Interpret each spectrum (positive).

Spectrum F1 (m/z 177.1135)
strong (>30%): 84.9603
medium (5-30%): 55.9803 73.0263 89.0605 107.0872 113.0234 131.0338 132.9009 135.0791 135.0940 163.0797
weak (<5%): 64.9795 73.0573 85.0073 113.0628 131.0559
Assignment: No confident formula. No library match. Retention time: 772 s.

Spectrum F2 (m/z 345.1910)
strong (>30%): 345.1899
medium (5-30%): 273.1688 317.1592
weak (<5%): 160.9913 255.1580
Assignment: Tentatively 2-[2-[2-(2-butoxyethoxy)ethoxy]ethoxy]ethyl ethyl carbonate, CCCCOCCOCCOCCOCCOC(=O)OCC (C15H30O7, [M+Na]+). Likely class: Organic carbonic acids and derivatives. Another ion of the same compound would help confirm this. (p = 0.66). Retention time: 790 s.
Peak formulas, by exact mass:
- 255.1580 C12H24NaO4+ loss of C3H6O3
- 273.1688 C12H26NaO5+ loss of C3H4O2
- 317.1592 C13H26NaO7+ loss of C2H4
- 345.1899 C15H30NaO7+ (precursor)

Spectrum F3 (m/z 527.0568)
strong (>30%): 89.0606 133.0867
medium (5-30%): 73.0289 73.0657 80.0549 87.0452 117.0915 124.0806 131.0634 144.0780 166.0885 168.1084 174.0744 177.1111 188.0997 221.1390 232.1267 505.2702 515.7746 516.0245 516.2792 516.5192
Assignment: No confident formula. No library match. Retention time: 777 s.

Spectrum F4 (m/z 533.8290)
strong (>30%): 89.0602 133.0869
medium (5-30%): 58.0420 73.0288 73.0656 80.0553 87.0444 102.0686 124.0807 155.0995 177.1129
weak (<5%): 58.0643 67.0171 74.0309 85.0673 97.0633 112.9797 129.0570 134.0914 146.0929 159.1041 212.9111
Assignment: No confident formula. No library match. Retention time: 785 s.

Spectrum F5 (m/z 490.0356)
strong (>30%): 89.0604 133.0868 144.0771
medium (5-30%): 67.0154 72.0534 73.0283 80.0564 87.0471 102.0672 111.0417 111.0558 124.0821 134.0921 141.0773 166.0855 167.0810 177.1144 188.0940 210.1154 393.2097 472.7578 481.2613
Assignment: No confident formula. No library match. Retention time: 767 s.

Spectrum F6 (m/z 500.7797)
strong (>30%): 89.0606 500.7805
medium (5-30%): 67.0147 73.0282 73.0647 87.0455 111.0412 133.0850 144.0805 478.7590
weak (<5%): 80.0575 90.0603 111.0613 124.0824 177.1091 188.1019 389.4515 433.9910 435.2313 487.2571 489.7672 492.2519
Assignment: No confident formula. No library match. Retention time: 768 s.

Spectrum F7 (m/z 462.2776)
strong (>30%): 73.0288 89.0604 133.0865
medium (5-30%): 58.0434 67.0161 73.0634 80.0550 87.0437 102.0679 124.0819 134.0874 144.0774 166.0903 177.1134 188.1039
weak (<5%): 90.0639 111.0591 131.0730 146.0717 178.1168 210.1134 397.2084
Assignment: No confident formula. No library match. Retention time: 761 s.

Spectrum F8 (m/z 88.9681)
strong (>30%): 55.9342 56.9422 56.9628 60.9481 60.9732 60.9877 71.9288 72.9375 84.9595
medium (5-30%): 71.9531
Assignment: Reads as inorganic or metal-containing ion. (p = 0.80). Retention time: 788 s.

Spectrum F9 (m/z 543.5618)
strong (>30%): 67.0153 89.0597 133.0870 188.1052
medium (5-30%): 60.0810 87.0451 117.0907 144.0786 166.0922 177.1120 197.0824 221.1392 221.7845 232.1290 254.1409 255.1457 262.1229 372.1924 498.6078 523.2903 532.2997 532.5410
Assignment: No confident formula. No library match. Retention time: 778 s.

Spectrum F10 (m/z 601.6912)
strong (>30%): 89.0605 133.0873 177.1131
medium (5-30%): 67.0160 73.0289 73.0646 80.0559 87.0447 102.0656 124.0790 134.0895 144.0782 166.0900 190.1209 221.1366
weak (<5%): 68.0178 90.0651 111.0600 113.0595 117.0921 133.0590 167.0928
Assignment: No confident formula. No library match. Retention time: 759 s.

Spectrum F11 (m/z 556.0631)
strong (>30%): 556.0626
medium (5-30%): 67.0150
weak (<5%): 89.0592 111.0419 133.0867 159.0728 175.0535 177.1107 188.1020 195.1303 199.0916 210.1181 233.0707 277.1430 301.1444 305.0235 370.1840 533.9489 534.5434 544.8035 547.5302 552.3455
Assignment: No confident formula. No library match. Retention time: 781 s.

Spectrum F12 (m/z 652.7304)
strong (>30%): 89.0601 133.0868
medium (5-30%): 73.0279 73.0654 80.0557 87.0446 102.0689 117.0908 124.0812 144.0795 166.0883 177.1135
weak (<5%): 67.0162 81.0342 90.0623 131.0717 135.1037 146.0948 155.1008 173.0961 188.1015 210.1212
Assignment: No confident formula. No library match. Retention time: 770 s.

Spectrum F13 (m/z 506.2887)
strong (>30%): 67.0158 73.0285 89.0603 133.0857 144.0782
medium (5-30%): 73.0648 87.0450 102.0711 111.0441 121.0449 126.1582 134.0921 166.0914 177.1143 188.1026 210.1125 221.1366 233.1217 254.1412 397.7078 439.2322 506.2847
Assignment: No confident formula. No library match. Retention time: 770 s.

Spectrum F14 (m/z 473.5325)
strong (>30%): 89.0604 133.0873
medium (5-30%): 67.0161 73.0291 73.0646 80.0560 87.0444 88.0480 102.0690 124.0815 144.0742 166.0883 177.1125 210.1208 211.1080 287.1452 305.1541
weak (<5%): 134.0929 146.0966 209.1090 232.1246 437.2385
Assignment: No confident formula. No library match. Retention time: 763 s.

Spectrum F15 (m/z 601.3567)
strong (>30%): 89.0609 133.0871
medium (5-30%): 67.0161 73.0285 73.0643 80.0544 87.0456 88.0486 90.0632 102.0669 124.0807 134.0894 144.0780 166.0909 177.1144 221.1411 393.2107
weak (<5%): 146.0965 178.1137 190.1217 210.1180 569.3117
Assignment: No confident formula. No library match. Retention time: 759 s.

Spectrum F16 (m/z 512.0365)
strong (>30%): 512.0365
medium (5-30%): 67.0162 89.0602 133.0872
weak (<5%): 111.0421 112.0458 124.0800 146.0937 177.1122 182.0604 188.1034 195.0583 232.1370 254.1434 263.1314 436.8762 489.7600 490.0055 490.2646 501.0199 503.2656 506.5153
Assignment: No confident formula. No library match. Retention time: 770 s.

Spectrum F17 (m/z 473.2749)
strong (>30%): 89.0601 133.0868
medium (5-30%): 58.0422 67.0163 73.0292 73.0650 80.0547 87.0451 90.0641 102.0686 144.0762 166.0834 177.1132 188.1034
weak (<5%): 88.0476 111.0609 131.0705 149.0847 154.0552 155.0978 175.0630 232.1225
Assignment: Best ion formula, uncertain: C20H37N6O7+. This spectrum alone may not be enough to confirm it. (p = 0.66). Retention time: 762 s.
Possible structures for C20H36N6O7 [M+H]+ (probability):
- CCC(C)C(NC(=O)C(C)NC(=O)C(N)CCC(N)=O)C(=O)NC(C)C(=O)NC(C)C(=O)O (in silico) (0.11)
- other (0.89)
Peak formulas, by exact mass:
- 73.0292 C3H5O2+
- 73.0650 C4H9O+
- 87.0451 C4H7O2+
- 89.0601 C4H9O2+
- 131.0705 C6H11O3+
- 133.0868 C6H13O3+
- 166.0834 C4H12N3O4+
- 188.1034 C7H14N3O3+

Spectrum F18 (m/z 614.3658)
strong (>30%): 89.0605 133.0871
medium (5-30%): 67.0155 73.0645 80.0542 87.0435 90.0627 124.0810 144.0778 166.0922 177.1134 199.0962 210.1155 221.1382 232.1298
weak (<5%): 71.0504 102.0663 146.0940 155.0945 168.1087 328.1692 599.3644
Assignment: No confident formula. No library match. Retention time: 760 s.

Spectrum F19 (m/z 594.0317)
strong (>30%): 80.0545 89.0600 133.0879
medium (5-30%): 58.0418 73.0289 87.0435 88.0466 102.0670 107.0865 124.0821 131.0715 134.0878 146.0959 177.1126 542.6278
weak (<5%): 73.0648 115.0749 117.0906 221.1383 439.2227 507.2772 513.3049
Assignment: No confident formula. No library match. Retention time: 766 s.

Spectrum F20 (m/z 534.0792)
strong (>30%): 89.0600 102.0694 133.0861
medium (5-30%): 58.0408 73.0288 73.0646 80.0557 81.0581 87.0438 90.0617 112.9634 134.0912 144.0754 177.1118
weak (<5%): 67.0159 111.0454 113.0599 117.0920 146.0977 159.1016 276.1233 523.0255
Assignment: No confident formula. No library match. Retention time: 785 s.

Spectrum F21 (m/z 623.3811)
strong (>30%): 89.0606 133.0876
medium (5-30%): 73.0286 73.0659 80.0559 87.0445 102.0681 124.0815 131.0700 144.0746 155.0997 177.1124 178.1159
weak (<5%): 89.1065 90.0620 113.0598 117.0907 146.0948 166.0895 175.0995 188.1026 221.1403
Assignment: No confident formula. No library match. Retention time: 764 s.

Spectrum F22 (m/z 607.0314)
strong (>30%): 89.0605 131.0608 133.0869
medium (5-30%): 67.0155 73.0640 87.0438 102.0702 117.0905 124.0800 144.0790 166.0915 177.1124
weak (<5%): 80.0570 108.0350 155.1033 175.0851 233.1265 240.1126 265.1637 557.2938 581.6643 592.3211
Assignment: No confident formula. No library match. Retention time: 759 s.

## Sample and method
Organism: Mus musculus
Instrument: 6545 Q-TOF LC/MS
Study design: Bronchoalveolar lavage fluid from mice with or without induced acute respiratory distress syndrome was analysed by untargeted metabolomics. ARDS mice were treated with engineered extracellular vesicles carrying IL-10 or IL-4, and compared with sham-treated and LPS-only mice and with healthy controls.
Preparation in this study: BALF extracted with chloroform-methanol-water (1:3:1); LC-MS/MS on Agilent 6545 Q-TOF, Poroshell 120 SB-C18 column (2.1 x 100 mm, 2.7 um), positive electrospray.
Extract: chloroform-methanol-water (1:3:1)
Material: bronchoalveolar lavage fluid
Treatment: IL-4 engineered extracellular vesicles
Latitude and longitude as deposited: 40.00 N, 83.02 W
Health: ARDS (acute respiratory distress syndrome)
Project: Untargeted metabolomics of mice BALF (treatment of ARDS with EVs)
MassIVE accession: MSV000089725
